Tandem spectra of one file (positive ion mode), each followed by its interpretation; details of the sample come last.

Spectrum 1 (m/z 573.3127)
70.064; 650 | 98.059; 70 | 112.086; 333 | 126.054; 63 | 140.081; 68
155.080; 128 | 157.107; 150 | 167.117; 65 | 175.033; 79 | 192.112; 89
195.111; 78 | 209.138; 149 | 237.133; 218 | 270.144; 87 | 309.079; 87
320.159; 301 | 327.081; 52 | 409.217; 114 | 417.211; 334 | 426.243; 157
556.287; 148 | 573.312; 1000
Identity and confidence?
[M+H]+ of C27H40N8O6; a weak lead is NC(N)=NCCCC(N)C(=O)N1CCCC1C(=O)N1CCCC1C(=O)NCC(=O)NC(Cc1ccccc1)C(=O)O or something close to it. Class: Polypeptides. tR 7.9 min.
Peak assignments: 70.064 = C4H8N+; 98.059 = C5H8NO+; 112.086 = C5H10N3+; 126.054 = C6H8NO2+; 140.081 = C6H10N3O+; 155.080 = C7H11N2O2+; 157.107 = C6H13N4O+; 167.117 = C9H15N2O+; 175.033 = C5H7N2O5+; 192.112 = C10H14N3O+; 195.111 = C10H15N2O2+; 209.138 = C10H17N4O+; 237.133 = C11H17N4O2+; 309.079 = C10H11N7O5+•; 327.081 = C14H11N6O4+; 409.217 = C18H29N6O5+; 417.211 = C21H29N4O5+; 426.243 = C18H32N7O5+; 573.312 = C27H41N8O6+ precursor
Chance of each structure for C27H40N8O6 [M+H]+: NC(N)=NCCCC(N)C(=O)N1CCCC1C(=O)N1CCCC1C(=O)NCC(=O)NC(Cc1ccccc1)C(=O)O: 0.62; not listed: 0.38

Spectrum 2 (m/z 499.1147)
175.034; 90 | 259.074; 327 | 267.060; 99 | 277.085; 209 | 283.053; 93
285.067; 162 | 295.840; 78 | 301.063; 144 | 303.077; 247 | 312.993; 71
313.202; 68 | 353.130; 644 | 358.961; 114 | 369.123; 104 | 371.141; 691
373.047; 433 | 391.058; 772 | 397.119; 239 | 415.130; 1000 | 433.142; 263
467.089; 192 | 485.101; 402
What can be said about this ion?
Likely iron adduct ion: FeC17H33NO10S+. tR 7.9 min.

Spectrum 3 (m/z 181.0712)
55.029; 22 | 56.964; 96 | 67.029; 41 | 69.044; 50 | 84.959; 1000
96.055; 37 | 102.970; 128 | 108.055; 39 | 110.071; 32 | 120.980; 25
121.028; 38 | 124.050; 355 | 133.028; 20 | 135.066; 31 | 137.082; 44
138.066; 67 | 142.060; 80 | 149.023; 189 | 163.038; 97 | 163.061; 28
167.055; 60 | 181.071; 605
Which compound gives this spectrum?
Ion formula probably C7H9N4O2+. A better scan would help confirm this. tR 7.9 min.

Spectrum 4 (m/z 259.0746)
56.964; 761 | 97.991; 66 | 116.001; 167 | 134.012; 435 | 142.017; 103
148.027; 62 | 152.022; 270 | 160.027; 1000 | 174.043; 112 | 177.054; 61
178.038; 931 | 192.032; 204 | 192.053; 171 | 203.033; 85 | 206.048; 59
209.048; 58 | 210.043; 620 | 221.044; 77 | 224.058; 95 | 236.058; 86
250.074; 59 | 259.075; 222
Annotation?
Likely calcium adduct ion: CaC12H15N2O2+. tR 7.9 min.

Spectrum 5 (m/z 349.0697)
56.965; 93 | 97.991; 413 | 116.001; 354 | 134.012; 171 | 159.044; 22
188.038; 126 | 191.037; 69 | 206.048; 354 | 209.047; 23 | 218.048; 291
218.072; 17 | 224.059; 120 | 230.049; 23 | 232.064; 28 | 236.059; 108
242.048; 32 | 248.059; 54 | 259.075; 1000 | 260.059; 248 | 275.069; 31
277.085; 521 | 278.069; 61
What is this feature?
Likely calcium adduct ion: CaC14H17N2O6+. tR 7.9 min.

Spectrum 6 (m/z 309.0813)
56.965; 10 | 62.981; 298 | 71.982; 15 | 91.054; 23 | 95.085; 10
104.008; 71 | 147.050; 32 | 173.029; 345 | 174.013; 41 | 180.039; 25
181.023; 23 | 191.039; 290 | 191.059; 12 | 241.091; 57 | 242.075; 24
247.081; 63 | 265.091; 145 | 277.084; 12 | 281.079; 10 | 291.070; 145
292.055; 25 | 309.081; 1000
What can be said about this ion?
Losses from the precursor: H2O to 291.070, CO2 to 265.091. Fragments with one fitting formula: 91.054 C7H7+. tR 7.9 min.

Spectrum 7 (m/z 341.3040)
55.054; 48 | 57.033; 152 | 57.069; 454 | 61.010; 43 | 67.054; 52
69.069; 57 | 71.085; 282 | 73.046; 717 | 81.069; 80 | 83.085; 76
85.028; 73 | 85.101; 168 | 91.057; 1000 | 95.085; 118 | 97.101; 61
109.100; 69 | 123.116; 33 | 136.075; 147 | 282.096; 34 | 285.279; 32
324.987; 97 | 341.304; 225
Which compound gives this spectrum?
Composition C21H41O3+; not identified further. Much of the strong signal is not assigned to this ion. tR 7.9 min.

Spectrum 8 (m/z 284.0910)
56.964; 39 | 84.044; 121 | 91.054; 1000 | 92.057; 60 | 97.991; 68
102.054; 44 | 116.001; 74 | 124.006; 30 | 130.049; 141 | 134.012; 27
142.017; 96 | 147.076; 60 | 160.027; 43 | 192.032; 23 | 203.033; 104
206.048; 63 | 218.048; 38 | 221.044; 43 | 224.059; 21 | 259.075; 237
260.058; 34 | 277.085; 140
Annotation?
Fragments with one fitting formula: 147.076 C5H11N2O3+, 130.049 C5H8NO3+, 91.054 C7H7+, 84.044 C4H6NO+. Often a marker: 91.054 (benzyl or tropylium); isomers are possible. Candidate ion formulas, none certain: C16H14NO4+ (score 0.45, explains 37%). tR 7.9 min.

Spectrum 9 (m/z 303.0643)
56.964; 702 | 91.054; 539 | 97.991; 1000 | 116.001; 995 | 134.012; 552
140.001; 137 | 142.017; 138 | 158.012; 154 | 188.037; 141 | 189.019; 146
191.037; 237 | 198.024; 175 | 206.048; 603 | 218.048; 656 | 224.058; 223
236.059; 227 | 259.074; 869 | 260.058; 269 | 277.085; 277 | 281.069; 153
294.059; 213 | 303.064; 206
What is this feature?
Losses from the precursor: HNCO to 260.058, CO2 to 259.074. Fragments with one fitting formula: 91.054 C7H7+. Often a marker: 91.054 (benzyl or tropylium); isomers are possible. Candidate ion formulas, none certain: C13H17Cl2N2O2+ (score 0.11, explains 71%). tR 8.0 min.

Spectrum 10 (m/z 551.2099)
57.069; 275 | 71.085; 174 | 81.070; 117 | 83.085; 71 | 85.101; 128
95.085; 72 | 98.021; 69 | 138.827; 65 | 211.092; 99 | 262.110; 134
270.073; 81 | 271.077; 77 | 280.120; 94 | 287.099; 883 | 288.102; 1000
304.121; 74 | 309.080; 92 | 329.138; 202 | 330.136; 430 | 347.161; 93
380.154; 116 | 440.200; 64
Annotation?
Ion formula probably C26H32N4NaO8+. A better scan would help confirm this. tR 8.0 min.
Peak assignments: 57.069 = C4H9+; 71.085 = C5H11+; 81.070 = C6H9+; 83.085 = C6H11+; 85.101 = C6H13+; 95.085 = C7H11+; 98.021 = C2H5NNaO2+; 211.092 = C9H16NaO4+; 270.073 = C15H12NO4+; 271.077 = C10H16NaO7+; 287.099 = C13H16N2NaO4+; 329.138 = C20H17N4O+; 347.161 = C23H23O3+; 380.154 = C19H23N3NaO4+

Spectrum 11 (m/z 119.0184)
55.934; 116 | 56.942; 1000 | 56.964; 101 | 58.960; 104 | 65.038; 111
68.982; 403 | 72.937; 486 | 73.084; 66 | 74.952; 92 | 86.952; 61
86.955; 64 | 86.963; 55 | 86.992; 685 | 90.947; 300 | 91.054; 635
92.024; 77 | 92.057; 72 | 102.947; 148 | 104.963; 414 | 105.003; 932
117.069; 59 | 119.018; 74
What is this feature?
Reads as inorganic or metal-containing ion. tR 8.0 min.

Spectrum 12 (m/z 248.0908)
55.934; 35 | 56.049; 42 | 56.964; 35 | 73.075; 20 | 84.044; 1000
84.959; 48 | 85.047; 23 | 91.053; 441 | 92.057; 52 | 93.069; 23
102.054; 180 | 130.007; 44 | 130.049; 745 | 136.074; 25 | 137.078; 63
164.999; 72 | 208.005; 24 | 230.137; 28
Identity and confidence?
[M+H-H2O]+ of C13H15NO5; a weak lead is N-Phenylacetylglutamic acid, O=C(O)CCC(NC(=O)Cc1ccccc1)C(=O)O or something close to it. Class: Carboxylic acids and derivatives. tR 8.0 min.
Peak assignments: 56.049 = C3H6N+; 84.044 = C4H6NO+; 91.053 = C7H7+; 102.054 = C4H8NO2+; 130.049 = C5H8NO3+
Chance of each structure for C13H15NO5 [M+H-H2O]+: N-Phenylacetylglutamic acid, O=C(O)CCC(NC(=O)Cc1ccccc1)C(=O)O: 0.43; not listed: 0.57

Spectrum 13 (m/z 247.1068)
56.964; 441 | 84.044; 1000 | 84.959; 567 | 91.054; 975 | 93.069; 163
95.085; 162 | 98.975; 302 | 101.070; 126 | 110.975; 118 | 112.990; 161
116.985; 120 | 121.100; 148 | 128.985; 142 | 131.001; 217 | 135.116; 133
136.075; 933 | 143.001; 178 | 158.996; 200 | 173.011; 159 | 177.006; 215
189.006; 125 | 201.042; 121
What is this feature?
Likely formula C13H14N2O3 ([M+H]+, ion C13H15N2O3+). tR 8.0 min.
Peak assignments: 84.044 = C4H6NO+; 91.054 = C7H7+; 93.069 = C7H9+; 95.085 = C7H11+; 101.070 = C4H9N2O+; 121.100 = C9H13+; 135.116 = C10H15+; 136.075 = C8H10NO+
Chance of each structure: Antineoplaston A10, O=C1CCC(NC(=O)Cc2ccccc2)C(=O)N1 as [M+H]+: 0.36; Phenylacetylglutamine, NC(=O)CCC(NC(=O)Cc1ccccc1)C(=O)O as [M+H-H2O]+: 0.16; O=C1CCC(NC(=O)C2=CC=CCC=C2)C(=O)N1 as [M+H]+: 0.10; not listed: 0.38

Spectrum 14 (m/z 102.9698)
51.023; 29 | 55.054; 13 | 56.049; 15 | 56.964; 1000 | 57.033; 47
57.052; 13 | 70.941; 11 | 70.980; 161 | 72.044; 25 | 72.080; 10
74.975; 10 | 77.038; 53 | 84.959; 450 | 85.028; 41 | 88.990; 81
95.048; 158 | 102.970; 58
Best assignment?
Likely calcium adduct ion: CaCH3O3+. tR 8.0 min.

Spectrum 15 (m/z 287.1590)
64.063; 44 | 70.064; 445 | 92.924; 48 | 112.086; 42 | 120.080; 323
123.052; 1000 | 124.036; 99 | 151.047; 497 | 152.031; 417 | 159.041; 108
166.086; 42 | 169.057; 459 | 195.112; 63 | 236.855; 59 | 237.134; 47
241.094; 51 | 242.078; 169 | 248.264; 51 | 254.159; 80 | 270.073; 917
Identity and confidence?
Fragments with one fitting formula: 120.080 C8H10N+, 70.064 C4H8N+. Often a marker: 120.080 (phenylalanine immonium), 70.064 (proline immonium); isomers are possible. tR 8.0 min.

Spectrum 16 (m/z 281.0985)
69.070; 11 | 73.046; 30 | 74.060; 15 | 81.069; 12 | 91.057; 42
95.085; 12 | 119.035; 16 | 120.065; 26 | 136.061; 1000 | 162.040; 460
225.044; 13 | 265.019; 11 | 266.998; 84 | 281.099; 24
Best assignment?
[M+H]+ of C10H12N6O4; best candidate, uncertain: 3-hydroxy-2-(7H-purin-6-ylcarbamoylamino)butanoic acid, CC(O)C(NC(=O)Nc1ncnc2nc[nH]c12)C(=O)O. tR 8.0 min.
Peak assignments: 136.061 = C5H6N5+; 162.040 = C6H4N5O+; 281.099 = C10H13N6O4+ precursor
Chance of each structure for C10H12N6O4 [M+H]+: 3-hydroxy-2-(7H-purin-6-ylcarbamoylamino)butanoic acid, CC(O)C(NC(=O)Nc1ncnc2nc[nH]c12)C(=O)O: 0.66; not listed: 0.34

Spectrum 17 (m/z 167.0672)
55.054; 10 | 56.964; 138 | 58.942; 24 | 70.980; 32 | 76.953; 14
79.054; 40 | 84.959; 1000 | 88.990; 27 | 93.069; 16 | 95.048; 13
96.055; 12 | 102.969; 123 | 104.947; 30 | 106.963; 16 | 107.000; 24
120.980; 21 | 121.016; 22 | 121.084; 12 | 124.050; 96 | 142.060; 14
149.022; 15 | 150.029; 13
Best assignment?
Reads as inorganic or metal-containing ion. A better scan would help confirm this. tR 8.0 min.

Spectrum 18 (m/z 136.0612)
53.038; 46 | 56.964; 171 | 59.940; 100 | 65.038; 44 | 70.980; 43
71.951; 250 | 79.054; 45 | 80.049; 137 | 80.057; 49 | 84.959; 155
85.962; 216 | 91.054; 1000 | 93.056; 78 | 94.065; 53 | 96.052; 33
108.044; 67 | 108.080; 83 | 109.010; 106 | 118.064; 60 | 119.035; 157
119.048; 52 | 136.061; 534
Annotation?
Composition C5H6N5+; not identified further. tR 8.0 min.

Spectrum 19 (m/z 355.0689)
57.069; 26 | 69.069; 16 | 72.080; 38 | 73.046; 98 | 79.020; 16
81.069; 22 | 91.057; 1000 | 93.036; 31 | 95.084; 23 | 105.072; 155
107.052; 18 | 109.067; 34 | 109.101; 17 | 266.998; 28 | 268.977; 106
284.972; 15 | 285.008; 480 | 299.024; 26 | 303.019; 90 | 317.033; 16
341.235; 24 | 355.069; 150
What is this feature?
Reads as siloxane background ion. tR 8.0 min.

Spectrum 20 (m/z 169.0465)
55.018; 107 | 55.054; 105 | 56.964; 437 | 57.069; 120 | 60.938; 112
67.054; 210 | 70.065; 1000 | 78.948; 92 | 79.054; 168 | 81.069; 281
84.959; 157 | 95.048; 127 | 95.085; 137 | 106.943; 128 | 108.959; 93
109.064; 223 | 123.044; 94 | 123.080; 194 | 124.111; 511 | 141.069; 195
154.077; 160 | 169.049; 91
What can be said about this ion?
Fragments with one fitting formula: 67.054 C5H7+, 57.069 C4H9+, 55.054 C4H7+, 55.018 C3H3O+. tR 8.0 min.

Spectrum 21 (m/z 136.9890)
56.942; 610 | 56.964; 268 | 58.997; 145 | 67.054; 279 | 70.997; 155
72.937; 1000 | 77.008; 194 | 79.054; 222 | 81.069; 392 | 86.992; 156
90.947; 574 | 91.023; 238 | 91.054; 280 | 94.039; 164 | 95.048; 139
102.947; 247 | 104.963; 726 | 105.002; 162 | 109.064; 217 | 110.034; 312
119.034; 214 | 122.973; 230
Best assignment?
Likely iron adduct ion: FeC2H9O3+. tR 8.0 min.

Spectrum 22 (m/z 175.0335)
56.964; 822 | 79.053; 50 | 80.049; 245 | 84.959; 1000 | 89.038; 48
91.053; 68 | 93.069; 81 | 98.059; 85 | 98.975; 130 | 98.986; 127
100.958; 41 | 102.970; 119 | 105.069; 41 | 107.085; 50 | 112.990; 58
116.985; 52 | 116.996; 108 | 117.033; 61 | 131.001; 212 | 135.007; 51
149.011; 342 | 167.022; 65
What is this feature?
Likely calcium adduct ion: CaC5H13NOS+. tR 8.0 min.

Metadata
Sample origin: Homo sapiens
Instrument: Orbitrap Fusion Lumos
Study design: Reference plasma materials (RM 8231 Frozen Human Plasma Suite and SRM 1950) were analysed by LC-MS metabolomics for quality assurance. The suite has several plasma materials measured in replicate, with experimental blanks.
Extract: cold ethanol protein precipitation
Method: C18 HSS T3, positive mode
Group: suite 2 material C
Material: plasma (NIST RM 8231 suite)
Dataset: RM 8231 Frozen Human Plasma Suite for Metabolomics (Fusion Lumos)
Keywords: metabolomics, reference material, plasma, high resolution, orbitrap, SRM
